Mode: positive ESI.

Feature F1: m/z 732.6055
strong (>30%): 369.352 [C27H45+]
medium (5-30%): 67.055 [C5H7+] 69.071 [C5H9+] 71.086 [C5H11+] 81.070 [C6H9+] 83.086 [C6H11+] 93.070 [C7H9+] 95.086 [C7H11+] 97.102 [C7H13+] 105.070 [C8H9+] 107.086 [C8H11+] 109.102 [C8H13+] 119.086 [C9H11+] 121.101 [C9H13+] 123.117 [C9H15+] 133.101 [C10H13+] 135.117 [C10H15+] 147.117 [C11H15+] 149.133 [C11H17+] 159.117 [C12H15+] 161.132 [C12H17+] 175.148 [C13H19+] 370.355
weak (<5%): 80.949 85.102 [C6H13+] 91.055 111.117 [C8H15+] 189.164 201.165 203.180 215.180 233.227 [C17H29+] 243.212 [C18H27+] 247.242 259.242 [C19H31+] 367.337 [C27H43+]
Annotation?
Best ion formula, uncertain: C47H83KNO2+. Another ion of the same compound would help confirm this. Observed at 811 s.

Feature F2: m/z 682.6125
strong (>30%): 81.070 [C6H9+] 95.086 [C7H11+] 147.117 [C11H15+] 159.117 [C12H15+] 161.133 [C12H17+] 367.336 [C27H43+] 369.352 [C27H45+] 385.346 [C27H45O+]
medium (5-30%): 57.071 [C4H9+] 67.055 [C5H7+] 69.071 [C5H9+] 71.086 [C5H11+] 83.086 [C6H11+] 91.055 [C7H7+] 93.070 [C7H9+] 97.102 [C7H13+] 105.070 [C8H9+] 107.086 [C8H11+] 109.102 [C8H13+] 119.086 [C9H11+] 121.102 [C9H13+] 123.117 [C9H15+] 131.086 [C10H11+] 133.101 [C10H13+] 135.117 [C10H15+] 145.101 [C11H13+] 149.132 [C11H17+] 173.133 [C13H17+] 175.149 [C13H19+] 187.148 [C14H19+] 201.164 [C15H21+] 215.179 [C16H23+] 243.211 [C18H27+] 368.340 370.355 386.349
What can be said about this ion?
Best ion formula, uncertain: C45H80NO3+. Observed at 805 s.

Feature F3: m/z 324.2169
strong (>30%): 149.023 [C8H5O3+]
medium (5-30%): 150.027 205.086
What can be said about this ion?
Tentatively 2-O-(3-methylbutyl) 1-O-pentyl benzene-1,2-dicarboxylate, CCCCCOC(=O)c1ccccc1C(=O)OCCC(C)C or a related isomer (C18H26O4, [M+NH4]+). Likely class: Benzene and substituted derivatives. Observed at 802 s.

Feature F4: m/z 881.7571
strong (>30%): 881.756 [precursor]
medium (5-30%): 67.055 [C5H7+] 69.071 [C5H9+] 71.086 [C5H11+] 81.070 [C6H9+] 83.086 [C6H11+] 88.113 95.086 [C7H11+] 102.128 109.102 [C8H13+] 577.520
weak (<5%): 74.097 80.948 85.102 [C6H13+] 93.070 [C7H9+] 97.102 [C7H13+] 110.105 121.102 [C9H13+] 123.117 [C9H15+] 135.117 [C10H15+] 184.073 [C9H12O4+•] 304.075 539.515 [C36H68NaO+] 557.048 578.521 579.537 580.536 581.540 599.503 603.536 606.560 607.557 625.518 [C39H70NaO4+] 668.786 856.340
Which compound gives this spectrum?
Likely formula C55H102O6 ([M+Na]+, ion C55H102NaO6+). Observed at 805 s.

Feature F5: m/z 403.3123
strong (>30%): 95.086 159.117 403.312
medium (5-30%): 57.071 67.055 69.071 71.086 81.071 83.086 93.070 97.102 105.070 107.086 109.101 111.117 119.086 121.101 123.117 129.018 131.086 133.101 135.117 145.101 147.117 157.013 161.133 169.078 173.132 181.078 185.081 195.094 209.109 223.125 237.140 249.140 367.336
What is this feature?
Neutral losses: HCl to 367.336. Fragments with one fitting formula: 161.133 C12H17+, 159.117 C12H15+, 147.117 C11H15+, 145.101 C11H13+, 135.117 C10H15+, 133.101 C10H13+, 131.086 C10H11+, 123.117 C9H15+, 121.101 C9H13+, 119.086 C9H11+, 111.117 C8H15+, 109.101 C8H13+, 107.086 C8H11+, 105.070 C8H9+, 97.102 C7H13+, 95.086 C7H11+, 93.070 C7H9+, 83.086 C6H11+, 81.071 C6H9+, 71.086 C5H11+, 69.071 C5H9+, 67.055 C5H7+, 57.071 C4H9+. Observed at 811 s.

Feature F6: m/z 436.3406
strong (>30%): 149.023 [C8H5O3+]
medium (5-30%): 57.071 [C4H9+] 71.086 [C5H11+] 150.027 167.034 [C8H7O4+]
weak (<5%): 279.160 [C16H23O4+]
Which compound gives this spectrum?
Likely formula C26H42O4 ([M+NH4]+, ion C26H46NO4+). Observed at 812 s.
Ranked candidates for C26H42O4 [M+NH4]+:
Dinonyl phthalate, CCCCCCCCCOC(=O)c1ccccc1C(=O)OCCCCCCCCC 0.11
Octyl decyl phthalate, CCCCCCCCCCOC(=O)c1ccccc1C(=O)OCCCCCCCC 0.05
1-O-heptyl 2-O-undecyl benzene-1,2-dicarboxylate, CCCCCCCCCCCOC(=O)c1ccccc1C(=O)OCCCCCCC 0.04
bis(2-ethylheptyl) benzene-1,2-dicarboxylate, CCCCCC(CC)COC(=O)c1ccccc1C(=O)OCC(CC)CCCCC 0.03
something else 0.77

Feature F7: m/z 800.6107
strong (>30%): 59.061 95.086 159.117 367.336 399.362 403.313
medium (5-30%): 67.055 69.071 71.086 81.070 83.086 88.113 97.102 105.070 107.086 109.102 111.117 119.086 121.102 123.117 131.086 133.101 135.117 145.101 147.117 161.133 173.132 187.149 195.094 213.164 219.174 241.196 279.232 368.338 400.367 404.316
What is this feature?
Fragments with one fitting formula: 161.133 C12H17+, 159.117 C12H15+, 147.117 C11H15+, 145.101 C11H13+, 135.117 C10H15+, 133.101 C10H13+, 131.086 C10H11+, 123.117 C9H15+, 121.102 C9H13+, 119.086 C9H11+, 111.117 C8H15+, 109.102 C8H13+, 107.086 C8H11+, 105.070 C8H9+, 97.102 C7H13+, 95.086 C7H11+, 88.113 C5H14N+, 83.086 C6H11+, 81.070 C6H9+, 71.086 C5H11+, 69.071 C5H9+, 67.055 C5H7+, 59.061 C2H7N2+. Observed at 805 s.

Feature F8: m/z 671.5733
strong (>30%): 671.573 [precursor]
medium (5-30%): 81.070 [C6H9+] 95.086 [C7H11+] 147.117 [C11H15+] 159.117 [C12H15+] 303.229 [C18H32NaO2+] 367.338 [C27H43+] 369.353 [C27H45+] 370.355 399.364
weak (<5%): 57.071 [C4H9+] 59.061 69.071 [C5H9+] 71.086 [C5H11+] 73.029 [C3H5O2+] 83.086 [C6H11+] 93.070 [C7H9+] 105.071 [C8H9+] 107.086 [C8H11+] 109.102 [C8H13+] 111.118 [C8H15+] 119.086 [C9H11+] 121.102 [C9H13+] 123.116 [C9H15+] 133.101 [C10H13+] 135.117 [C10H15+] 148.120 149.133 [C11H17+] 161.133 [C12H17+] 175.148 [C13H19+] 262.232 [C18H30O+•] 311.929 371.359 473.684 476.940 553.346
Best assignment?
Probably CE 18:2, C45H76O2, as [M+Na]+. Observed at 806 s.

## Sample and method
Organism or sample type: Homo sapiens
Study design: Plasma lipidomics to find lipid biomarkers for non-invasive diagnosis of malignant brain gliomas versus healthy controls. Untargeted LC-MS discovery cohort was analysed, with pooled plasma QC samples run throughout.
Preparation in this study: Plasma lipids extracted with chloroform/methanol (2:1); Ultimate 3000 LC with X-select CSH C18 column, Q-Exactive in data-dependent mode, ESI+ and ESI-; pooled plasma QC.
Extract: chloroform/methanol (2:1)
Material: plasma
Project: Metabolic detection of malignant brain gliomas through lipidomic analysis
